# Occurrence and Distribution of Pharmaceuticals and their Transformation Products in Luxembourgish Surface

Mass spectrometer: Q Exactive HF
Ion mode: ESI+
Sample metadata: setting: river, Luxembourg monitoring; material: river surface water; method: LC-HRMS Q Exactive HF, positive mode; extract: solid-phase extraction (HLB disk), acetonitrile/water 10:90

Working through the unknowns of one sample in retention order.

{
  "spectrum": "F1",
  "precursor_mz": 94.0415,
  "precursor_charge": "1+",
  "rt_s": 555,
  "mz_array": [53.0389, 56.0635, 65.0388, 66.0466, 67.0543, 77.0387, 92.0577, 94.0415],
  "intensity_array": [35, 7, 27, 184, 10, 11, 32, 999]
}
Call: Neutral losses: CO to 66.0466. Low-mass fragments fit 77.0387 C6H5+, 65.0388 C5H5+, 53.0389 C4H5+.

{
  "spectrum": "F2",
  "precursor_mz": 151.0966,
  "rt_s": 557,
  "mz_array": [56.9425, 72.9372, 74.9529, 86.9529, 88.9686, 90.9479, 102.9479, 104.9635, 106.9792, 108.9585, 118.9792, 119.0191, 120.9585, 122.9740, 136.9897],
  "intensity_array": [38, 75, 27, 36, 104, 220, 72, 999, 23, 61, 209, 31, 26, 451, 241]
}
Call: Likely formula C6H14O4 ([M+H]+, ion C6H15O4+). Some main peaks are unassigned, so the spectrum may be mixed.

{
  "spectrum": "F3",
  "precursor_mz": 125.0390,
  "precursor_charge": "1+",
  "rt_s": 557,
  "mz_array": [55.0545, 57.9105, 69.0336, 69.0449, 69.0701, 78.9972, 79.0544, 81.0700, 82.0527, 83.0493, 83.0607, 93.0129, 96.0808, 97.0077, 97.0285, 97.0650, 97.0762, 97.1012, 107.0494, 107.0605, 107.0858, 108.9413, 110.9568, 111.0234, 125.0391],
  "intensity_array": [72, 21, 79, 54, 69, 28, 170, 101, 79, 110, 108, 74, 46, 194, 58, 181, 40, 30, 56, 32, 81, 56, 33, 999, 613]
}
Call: Neutral losses: C2H4 to 97.0077.

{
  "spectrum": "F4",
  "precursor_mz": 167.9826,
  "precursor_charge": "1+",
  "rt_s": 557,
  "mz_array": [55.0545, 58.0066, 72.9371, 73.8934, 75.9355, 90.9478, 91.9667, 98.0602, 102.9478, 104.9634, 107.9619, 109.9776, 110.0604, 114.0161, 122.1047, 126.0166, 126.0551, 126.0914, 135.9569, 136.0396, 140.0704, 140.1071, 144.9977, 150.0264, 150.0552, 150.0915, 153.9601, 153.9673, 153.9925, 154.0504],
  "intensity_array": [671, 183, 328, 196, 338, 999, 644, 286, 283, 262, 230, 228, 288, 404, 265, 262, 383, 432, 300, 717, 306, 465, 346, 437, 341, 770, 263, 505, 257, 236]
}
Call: Reads as inorganic or metal-containing ion. A better scan would help confirm this.

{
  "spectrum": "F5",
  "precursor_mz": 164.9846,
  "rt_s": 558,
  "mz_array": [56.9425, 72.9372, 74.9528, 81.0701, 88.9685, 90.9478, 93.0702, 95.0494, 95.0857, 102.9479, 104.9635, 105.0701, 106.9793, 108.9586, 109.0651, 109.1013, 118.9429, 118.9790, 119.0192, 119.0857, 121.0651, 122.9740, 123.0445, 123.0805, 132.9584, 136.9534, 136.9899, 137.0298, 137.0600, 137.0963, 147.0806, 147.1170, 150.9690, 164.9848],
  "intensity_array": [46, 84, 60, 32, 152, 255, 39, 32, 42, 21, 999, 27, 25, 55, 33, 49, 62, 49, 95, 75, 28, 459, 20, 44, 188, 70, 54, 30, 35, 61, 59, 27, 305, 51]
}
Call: Probably not a sample metabolite as such: iron adduct ion, FeC3H9O4+.

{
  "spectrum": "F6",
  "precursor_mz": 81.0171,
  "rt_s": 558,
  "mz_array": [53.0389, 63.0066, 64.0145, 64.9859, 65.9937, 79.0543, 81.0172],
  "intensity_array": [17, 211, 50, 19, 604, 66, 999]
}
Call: Neutral losses: H2O to 63.0066.

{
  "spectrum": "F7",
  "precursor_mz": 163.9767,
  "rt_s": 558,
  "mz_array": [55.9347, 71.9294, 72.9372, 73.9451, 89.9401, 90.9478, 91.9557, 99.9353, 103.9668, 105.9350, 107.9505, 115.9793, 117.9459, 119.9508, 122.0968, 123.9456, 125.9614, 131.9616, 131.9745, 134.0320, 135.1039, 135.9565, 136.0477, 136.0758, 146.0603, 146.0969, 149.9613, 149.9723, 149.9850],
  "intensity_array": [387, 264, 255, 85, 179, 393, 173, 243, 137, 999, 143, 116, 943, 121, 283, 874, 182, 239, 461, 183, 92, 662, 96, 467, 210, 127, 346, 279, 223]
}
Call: Reads as inorganic or metal-containing ion.

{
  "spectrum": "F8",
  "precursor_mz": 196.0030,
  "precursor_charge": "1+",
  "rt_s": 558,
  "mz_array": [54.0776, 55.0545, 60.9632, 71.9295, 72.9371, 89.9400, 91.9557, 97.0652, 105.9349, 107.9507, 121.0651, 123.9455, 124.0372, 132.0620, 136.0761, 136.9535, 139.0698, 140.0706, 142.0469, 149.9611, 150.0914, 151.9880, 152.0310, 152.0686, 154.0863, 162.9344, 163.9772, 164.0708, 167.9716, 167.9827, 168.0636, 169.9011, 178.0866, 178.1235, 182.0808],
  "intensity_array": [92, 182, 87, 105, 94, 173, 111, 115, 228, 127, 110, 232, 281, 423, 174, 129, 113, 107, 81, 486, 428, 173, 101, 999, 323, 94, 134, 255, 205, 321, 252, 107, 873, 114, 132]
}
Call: Probably not a sample metabolite as such: iron adduct ion, FeC4H12O5+. A better scan would help confirm this.
